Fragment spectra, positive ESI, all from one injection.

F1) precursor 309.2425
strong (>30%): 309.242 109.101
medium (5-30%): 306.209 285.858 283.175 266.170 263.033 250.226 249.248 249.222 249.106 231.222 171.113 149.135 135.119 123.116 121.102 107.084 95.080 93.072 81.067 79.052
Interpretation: Composition C19H33O3+; not identified further. Elutes at 280 s.

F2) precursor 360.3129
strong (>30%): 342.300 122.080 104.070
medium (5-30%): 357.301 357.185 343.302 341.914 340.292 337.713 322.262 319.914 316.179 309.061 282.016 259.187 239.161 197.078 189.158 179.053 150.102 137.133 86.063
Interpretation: Mass differences fit H2O to 342.300. Small ions: 137.133 C10H17+, 104.070 C4H10NO2+. No confident formula. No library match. Elutes at 287 s.

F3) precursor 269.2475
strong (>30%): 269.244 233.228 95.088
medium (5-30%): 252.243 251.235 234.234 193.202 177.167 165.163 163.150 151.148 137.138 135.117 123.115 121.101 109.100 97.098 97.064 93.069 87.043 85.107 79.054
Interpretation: Small ions: 165.163 C12H21+, 151.148 C11H19+, 109.100 C8H13+, 87.043 C4H7O2+. No confident formula. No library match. Elutes at 281 s.
